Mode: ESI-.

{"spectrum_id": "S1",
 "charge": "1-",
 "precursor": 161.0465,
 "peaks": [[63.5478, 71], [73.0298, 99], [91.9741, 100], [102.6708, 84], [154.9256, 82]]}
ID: Ion formula probably C7H5N4O-. Another ion of the same compound would help confirm this. Some main peaks are unassigned, so the spectrum may be mixed. tR 13.9 min. CE 53.

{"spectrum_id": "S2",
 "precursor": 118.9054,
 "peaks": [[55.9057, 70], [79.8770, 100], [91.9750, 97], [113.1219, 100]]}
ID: Likely inorganic or metal-containing ion. tR 14.1 min. CE 53.

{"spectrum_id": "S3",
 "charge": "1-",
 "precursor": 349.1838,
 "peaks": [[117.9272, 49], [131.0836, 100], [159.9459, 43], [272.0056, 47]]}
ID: The ion is C12H25N6O6-. A better scan would help confirm this. Some main peaks are unassigned, so the spectrum may be mixed. tR 12.8 min. CE 53.

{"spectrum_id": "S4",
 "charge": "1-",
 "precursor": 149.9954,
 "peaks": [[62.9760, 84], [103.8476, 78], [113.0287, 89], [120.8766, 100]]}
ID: Likely inorganic or metal-containing ion. tR 14.1 min. CE 53.

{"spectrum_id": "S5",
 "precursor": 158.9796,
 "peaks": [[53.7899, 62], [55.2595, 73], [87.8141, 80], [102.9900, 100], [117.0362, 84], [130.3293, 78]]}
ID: Likely inorganic or metal-containing ion. A better scan would help confirm this. tR 14.0 min. CE 53.

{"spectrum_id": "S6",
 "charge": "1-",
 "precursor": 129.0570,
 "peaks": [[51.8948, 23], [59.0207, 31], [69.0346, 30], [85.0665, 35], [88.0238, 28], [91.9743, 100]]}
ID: Formula: undetermined. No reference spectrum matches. tR 13.6 min. CE 53.

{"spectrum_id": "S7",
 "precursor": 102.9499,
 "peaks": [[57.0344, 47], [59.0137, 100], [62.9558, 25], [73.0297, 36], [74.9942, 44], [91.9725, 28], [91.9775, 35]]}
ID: Formula: undetermined. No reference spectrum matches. The spectrum may be mixed. tR 15.4 min. CE 53.

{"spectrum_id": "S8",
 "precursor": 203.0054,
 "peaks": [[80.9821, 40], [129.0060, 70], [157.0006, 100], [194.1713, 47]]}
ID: Ion formula probably C4H3N4O6-. tR 15.2 min. CE 53.

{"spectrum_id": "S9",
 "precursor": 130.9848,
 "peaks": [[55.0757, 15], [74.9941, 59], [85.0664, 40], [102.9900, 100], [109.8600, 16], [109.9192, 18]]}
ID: Neutral losses: CO to 102.9900. Formula: undetermined. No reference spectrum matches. tR 14.9 min. CE 53.

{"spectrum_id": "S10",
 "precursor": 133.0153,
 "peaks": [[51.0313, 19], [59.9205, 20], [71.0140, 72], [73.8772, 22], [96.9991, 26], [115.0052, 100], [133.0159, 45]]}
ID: Neutral losses: H2O to 115.0052. Formula: undetermined. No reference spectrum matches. tR 12.8 min. CE 53.

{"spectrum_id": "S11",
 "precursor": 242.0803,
 "peaks": [[78.9594, 100, "O3P-"], [108.0476, 3], [138.0957, 2], [168.0444, 4, "C4H11NO4P-"], [242.0804, 9, "C7H17NO6P- precursor"]]}
ID: Likely formula C7H18NO6P ([M-H]-, ion C7H17NO6P-). A better scan would help confirm this. tR 13.8 min. CE 53.
Ranked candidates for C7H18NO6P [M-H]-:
0.30 CN(C)CCOP(=O)(O)OCC(O)CO
0.70 not listed

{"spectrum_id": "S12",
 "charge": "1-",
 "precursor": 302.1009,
 "peaks": [[57.0591, 7], [59.8969, 7], [71.0930, 11], [78.9594, 100, "O3P-"], [91.9933, 9], [168.0445, 14, "C4H11NO4P-"], [242.0805, 32, "C7H17NO6P-"]]}
ID: Tentatively Glycero-3-phosphocholine, C[N+](C)(C)CCOP(=O)([O-])OCC(O)CO (C8H20NO6P, [M+HCOO]-). tR 13.8 min. CE 53.
Ranked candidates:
0.64 Glycero-3-phosphocholine, C[N+](C)(C)CCOP(=O)([O-])OCC(O)CO as [M+HCOO]-
0.04 CN(C)CCOP(=O)(O)OCC(O)CO as [M+CH3COO]-
0.03 beta-glycerylphosphocholine, C[N+](C)(C)CCOP(=O)([O-])OC(CO)CO as [M+HCOO]-
0.29 not listed

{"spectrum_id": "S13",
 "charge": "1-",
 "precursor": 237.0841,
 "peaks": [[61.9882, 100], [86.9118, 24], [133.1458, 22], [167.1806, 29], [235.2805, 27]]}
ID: Formula: undetermined. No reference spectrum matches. tR 12.8 min. CE 53.

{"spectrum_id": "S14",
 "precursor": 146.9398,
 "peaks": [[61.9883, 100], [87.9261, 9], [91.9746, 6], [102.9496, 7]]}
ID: Likely inorganic or metal-containing ion. A better scan would help confirm this. The spectrum may be mixed. tR 14.4 min. CE 53.

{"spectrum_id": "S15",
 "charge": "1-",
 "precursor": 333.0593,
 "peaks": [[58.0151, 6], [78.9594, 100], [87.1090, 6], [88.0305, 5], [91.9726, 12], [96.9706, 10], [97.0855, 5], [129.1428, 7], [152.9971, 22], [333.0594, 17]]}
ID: Neutral losses: C6H12O6 to 152.9971. Tentative formulas, best first: C10H14N4O7P-, score 0.23. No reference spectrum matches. tR 13.9 min. CE 53.

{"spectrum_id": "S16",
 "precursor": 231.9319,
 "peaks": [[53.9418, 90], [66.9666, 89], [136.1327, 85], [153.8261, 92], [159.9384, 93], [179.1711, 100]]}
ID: Likely inorganic or metal-containing ion. tR 15.2 min. CE 53.

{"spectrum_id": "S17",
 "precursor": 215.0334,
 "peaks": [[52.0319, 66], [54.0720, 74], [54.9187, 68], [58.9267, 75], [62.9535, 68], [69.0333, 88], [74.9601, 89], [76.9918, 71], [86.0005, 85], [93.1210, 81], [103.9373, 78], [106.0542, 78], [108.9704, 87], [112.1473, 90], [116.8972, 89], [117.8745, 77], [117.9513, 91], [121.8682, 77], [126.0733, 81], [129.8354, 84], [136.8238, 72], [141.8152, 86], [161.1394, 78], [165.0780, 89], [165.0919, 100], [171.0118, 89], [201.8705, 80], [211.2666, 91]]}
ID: Ion formula probably C7H8ClN4O2-. Another ion of the same compound would help confirm this. Some main peaks are unassigned, so the spectrum may be mixed. tR 14.3 min. CE 53.

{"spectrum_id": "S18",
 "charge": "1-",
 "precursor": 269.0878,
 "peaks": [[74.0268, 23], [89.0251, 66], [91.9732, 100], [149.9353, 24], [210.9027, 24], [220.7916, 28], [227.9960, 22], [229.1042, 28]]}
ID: Neutral losses: C6H12O6 to 89.0251. Tentative formulas, best first: C10H21O4S2-, score 0.09. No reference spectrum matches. tR 13.7 min. CE 53.

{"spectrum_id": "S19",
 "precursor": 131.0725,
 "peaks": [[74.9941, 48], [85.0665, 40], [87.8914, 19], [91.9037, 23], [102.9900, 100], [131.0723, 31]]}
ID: Neutral losses: CH2O2 to 85.0665. Formula: undetermined. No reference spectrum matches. The spectrum may be mixed. tR 15.1 min. CE 53.

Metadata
Organism or sample type: Rattus norvegicus
Instrument: Thermo Q Exactive Orbitrap
Sample: dose: 15 mg/kg/day; treatment: fluoxetine; material: serum; time: 3 weeks treatment; health: control (group housed); chromatography: HILIC; SeQuant ZIC-HILIC (150 x 2.1mm,5um)
Title: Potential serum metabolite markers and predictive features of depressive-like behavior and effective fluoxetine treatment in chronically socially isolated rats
